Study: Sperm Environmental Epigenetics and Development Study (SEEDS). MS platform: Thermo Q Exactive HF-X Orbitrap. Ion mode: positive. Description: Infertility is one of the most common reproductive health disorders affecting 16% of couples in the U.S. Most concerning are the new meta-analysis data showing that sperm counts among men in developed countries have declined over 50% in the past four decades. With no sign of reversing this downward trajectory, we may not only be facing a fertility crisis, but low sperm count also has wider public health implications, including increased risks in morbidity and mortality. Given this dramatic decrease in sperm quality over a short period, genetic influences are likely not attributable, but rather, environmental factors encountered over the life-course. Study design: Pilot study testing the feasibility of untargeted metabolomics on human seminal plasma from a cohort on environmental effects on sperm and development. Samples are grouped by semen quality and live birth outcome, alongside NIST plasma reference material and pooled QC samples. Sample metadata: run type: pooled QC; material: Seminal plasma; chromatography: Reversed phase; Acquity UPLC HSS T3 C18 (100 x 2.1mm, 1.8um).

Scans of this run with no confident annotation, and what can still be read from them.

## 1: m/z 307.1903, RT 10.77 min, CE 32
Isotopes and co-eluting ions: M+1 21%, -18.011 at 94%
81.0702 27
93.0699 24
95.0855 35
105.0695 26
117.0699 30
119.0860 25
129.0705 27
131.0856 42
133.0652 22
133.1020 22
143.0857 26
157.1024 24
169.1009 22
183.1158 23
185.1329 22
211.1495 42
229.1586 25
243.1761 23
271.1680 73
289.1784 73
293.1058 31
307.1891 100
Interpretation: The ion is C18H27O4+. (p = 1.00).
Peak assignments: 307.1891 = C18H27O4+ precursor | 229.1586 = C16H21O+ loss of C2H6O3 | 185.1329 = C14H17+ | 143.0857 = C11H11+ | 133.1020 = C10H13+ | 133.0652 = C9H9O+ | 131.0856 = C10H11+ | 129.0705 = C10H9+ | 119.0860 = C9H11+ | 117.0699 = C9H9+ | 105.0695 = C8H9+ | 95.0855 = C7H11+ | 93.0699 = C7H9+ | 81.0702 = C6H9+

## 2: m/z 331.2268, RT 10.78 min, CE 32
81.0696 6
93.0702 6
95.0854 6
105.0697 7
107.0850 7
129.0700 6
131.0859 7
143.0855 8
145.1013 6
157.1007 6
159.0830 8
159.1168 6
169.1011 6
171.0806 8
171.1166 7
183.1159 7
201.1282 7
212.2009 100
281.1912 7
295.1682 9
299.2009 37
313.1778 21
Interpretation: The ion is C21H31O3+. Some main peaks are unassigned, so the spectrum may be mixed. The spectrum may be mixed.

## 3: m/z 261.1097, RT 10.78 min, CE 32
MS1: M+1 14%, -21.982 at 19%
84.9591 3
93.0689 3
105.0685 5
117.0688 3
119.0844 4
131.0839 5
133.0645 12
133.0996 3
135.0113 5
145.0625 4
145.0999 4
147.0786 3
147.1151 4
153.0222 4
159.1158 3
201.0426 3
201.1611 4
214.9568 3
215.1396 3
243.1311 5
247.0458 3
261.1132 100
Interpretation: No confident formula. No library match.

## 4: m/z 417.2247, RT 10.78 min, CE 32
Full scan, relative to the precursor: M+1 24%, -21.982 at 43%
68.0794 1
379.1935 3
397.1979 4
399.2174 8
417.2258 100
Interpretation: The ion is C22H34NaO6+. A better scan would help confirm this.

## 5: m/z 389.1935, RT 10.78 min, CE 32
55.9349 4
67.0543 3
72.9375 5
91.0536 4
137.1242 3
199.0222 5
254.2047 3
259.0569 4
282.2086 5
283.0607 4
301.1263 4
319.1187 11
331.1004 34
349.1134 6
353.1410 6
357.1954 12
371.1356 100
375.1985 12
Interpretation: Ion formula probably C20H30NaO6+. This ion alone may not settle the call. The spectrum may be mixed.

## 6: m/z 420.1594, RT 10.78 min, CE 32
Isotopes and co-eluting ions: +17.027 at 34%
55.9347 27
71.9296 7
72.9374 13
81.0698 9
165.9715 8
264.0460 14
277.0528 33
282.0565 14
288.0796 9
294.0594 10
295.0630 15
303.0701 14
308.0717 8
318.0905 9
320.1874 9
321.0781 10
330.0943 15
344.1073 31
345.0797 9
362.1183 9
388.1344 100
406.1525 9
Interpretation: Probably not a sample metabolite as such: iron adduct ion, FeC18H35NO4Cl+. (p = 0.80)

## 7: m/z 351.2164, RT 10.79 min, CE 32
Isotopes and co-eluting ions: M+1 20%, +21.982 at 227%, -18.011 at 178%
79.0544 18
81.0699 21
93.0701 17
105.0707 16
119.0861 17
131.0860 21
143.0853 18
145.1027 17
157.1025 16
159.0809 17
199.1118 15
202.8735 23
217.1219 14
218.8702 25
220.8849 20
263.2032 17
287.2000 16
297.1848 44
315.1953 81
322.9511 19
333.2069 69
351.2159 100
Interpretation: C20H31O5+; most likely C20H30O5 as [M+H]+. No structure assigned. (p = 0.76).
Peak assignments: 351.2159 = C20H31O5+ precursor | 333.2069 = C20H29O4+ loss of H2O | 315.1953 = C20H27O3+ loss of 2 H2O | 297.1848 = C20H25O2+ loss of 3 H2O | 287.2000 = C19H27O2+ loss of CH2O2 + H2O | 217.1219 = C14H17O2+ | 159.0809 = C11H11O+ | 143.0853 = C11H11+ | 131.0860 = C10H11+ | 119.0861 = C9H11+ | 105.0707 = C8H9+ | 93.0701 = C7H9+ | 81.0699 = C6H9+ | 79.0544 = C6H7+
Structure candidates for C20H30O5 [M+H]+, most likely first: 19-hydroxy-PGB2, CC(O)CCCC(O)C=CC1=C(CC=CCCCC(=O)O)C(=O)CC1, p=0.12 | something else, p=0.88

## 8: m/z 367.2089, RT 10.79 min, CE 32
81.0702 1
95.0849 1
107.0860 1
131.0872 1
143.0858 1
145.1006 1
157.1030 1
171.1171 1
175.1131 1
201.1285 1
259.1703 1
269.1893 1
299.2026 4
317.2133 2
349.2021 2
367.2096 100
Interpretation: Ion formula probably C18H32NaO6+. A better scan would help confirm this. The spectrum may be mixed.

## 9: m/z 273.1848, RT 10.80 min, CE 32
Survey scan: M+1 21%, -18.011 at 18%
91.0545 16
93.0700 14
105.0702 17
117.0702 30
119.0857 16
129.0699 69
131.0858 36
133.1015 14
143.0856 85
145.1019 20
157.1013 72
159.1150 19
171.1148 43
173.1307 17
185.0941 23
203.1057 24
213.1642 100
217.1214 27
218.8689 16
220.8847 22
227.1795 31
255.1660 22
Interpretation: Losses from the precursor: CH2O2 to 227.1795, C4H8 to 217.1214, C2H4O2 to 213.1642. Tentative formulas, best first: C18H25O2+ (62% of fragment height). If C18H25O2+: peaks explained: 227.1795 C17H23+, 213.1642 C16H21+, 157.1013 C12H13+, 145.1019 C11H13+, 143.0856 C11H11+, 133.1015 C10H13+, 131.0858 C10H11+, 129.0699 C10H9+, 119.0857 C9H11+, 117.0702 C9H9+, 105.0702 C8H9+, 93.0700 C7H9+, 91.0545 C7H7+. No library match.

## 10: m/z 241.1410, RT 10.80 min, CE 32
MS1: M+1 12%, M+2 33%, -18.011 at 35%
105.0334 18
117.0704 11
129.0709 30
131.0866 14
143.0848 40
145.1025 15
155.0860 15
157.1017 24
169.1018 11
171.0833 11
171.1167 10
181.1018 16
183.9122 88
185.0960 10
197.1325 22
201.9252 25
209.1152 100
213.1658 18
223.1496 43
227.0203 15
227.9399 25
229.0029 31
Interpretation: Ion formula probably C11H22NaO4+. A better scan would help confirm this.

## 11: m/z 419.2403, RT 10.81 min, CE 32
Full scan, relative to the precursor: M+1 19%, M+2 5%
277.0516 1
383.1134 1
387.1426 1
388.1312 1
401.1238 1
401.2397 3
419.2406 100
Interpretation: The ion is C22H36NaO6+. A better scan would help confirm this.

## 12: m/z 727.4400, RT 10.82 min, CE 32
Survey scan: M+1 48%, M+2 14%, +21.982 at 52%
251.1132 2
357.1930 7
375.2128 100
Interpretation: Ion formula probably C40H64NaO10+. A better scan would help confirm this.

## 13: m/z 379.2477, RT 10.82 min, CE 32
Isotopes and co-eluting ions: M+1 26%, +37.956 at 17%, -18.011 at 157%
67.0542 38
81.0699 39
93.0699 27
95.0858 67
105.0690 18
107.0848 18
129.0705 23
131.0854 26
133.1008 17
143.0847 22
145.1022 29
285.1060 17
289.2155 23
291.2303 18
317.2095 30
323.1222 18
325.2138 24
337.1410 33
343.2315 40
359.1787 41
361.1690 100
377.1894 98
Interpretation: The ion is C22H35O5+. A better scan would help confirm this.

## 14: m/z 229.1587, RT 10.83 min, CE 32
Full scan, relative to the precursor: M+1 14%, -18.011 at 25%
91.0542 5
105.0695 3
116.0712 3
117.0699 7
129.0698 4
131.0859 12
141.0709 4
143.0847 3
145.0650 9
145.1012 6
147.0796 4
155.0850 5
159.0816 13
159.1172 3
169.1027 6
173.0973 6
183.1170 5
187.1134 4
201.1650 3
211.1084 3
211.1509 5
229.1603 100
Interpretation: Losses from the precursor: CO to 201.1650, C2H6O to 183.1170, C4H8 to 173.0973. By mass alone: 159.1172 C12H15+, 145.1012 C11H13+, 131.0859 C10H11+, 129.0698 C10H9+, 117.0699 C9H9+, 105.0695 C8H9+, 91.0542 C7H7+. Possible markers: 91.0542 (benzyl or tropylium). No confident formula. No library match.

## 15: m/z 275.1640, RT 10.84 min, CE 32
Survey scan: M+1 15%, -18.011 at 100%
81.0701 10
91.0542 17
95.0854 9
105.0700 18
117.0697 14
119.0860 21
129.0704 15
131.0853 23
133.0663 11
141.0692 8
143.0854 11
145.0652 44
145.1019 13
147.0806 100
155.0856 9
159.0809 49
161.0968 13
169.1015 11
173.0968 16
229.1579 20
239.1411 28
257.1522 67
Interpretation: Losses from the precursor: CH2O2 to 229.1579. By mass alone: 169.1015 C13H13+, 155.0856 C12H11+, 145.1019 C11H13+, 143.0854 C11H11+, 131.0853 C10H11+, 129.0704 C10H9+, 119.0860 C9H11+, 117.0697 C9H9+, 105.0700 C8H9+, 95.0854 C7H11+, 91.0542 C7H7+, 81.0701 C6H9+. Possible markers: 91.0542 (benzyl or tropylium). No confident formula. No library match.

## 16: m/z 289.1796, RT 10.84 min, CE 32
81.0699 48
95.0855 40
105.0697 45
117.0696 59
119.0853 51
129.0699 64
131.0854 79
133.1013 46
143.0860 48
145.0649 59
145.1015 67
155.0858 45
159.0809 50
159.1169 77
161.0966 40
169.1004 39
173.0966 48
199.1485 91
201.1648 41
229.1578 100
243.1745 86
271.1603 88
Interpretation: The ion is C18H25O3+. (p = 0.99) The spectrum may be mixed.
Peak assignments: 243.1745 = C17H23O+ loss of CH2O2 | 201.1648 = C15H21+ loss of C3H4O3 | 199.1485 = C15H19+ loss of C3H6O3 | 173.0966 = C12H13O+ | 169.1004 = C13H13+ | 161.0966 = C11H13O+ | 159.1169 = C12H15+ | 159.0809 = C11H11O+ | 155.0858 = C12H11+ | 145.1015 = C11H13+ | 145.0649 = C10H9O+ | 143.0860 = C11H11+ | 133.1013 = C10H13+ | 131.0854 = C10H11+ | 129.0699 = C10H9+ | 119.0853 = C9H11+ | 117.0696 = C9H9+ | 105.0697 = C8H9+ | 95.0855 = C7H11+ | 81.0699 = C6H9+

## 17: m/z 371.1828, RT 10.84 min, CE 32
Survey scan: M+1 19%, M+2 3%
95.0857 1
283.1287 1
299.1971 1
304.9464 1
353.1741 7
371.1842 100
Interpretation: Ion formula probably C20H28NaO5+. A better scan would help confirm this.

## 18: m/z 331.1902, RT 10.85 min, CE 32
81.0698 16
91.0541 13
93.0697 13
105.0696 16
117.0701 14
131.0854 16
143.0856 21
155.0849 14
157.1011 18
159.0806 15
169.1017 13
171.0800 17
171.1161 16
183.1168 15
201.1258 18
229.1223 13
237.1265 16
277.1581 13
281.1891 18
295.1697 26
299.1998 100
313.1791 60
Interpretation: The ion is C20H27O4+. (p = 1.00) The spectrum may be mixed.
Peak assignments: 313.1791 = C20H25O3+ loss of H2O | 295.1697 = C20H23O2+ loss of 2 H2O | 277.1581 = C20H21O+ loss of 3 H2O | 229.1223 = C15H17O2+ | 183.1168 = C14H15+ | 171.1161 = C13H15+ | 171.0800 = C12H11O+ | 169.1017 = C13H13+ | 159.0806 = C11H11O+ | 157.1011 = C12H13+ | 155.0849 = C12H11+ | 143.0856 = C11H11+ | 131.0854 = C10H11+ | 117.0701 = C9H9+ | 105.0696 = C8H9+ | 93.0697 = C7H9+ | 91.0541 = C7H7+ | 81.0698 = C6H9+

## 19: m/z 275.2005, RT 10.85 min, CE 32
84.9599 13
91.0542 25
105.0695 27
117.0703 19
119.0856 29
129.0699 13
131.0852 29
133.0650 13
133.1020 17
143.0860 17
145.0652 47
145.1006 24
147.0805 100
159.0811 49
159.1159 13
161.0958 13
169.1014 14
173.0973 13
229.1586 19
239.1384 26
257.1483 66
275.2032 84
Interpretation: By mass alone: 143.0860 C11H11+, 131.0852 C10H11+, 129.0699 C10H9+, 119.0856 C9H11+, 117.0703 C9H9+, 105.0695 C8H9+, 91.0542 C7H7+. Possible markers: 91.0542 (benzyl or tropylium). No confident formula. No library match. The spectrum may be mixed.

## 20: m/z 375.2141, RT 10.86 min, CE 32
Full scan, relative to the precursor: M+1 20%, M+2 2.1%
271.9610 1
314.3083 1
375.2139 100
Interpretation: The ion is C20H32NaO5+. A better scan would help confirm this.

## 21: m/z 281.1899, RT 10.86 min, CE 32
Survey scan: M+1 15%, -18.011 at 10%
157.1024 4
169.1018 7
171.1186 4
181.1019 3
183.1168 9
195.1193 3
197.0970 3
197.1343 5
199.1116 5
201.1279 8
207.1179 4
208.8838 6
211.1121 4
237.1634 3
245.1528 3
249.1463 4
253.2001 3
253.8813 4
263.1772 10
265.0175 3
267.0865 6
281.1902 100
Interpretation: The ion is C20H25O+. A better scan would help confirm this.

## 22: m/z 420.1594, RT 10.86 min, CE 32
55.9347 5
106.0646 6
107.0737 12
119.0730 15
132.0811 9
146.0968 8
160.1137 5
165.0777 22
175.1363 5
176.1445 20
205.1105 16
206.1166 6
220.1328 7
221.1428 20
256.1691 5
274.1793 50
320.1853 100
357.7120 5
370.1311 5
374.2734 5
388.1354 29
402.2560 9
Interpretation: Probably not a sample metabolite as such: iron adduct ion, FeC18H35NO4Cl+. A better scan would help confirm this. (p = 0.78) The spectrum may be mixed.
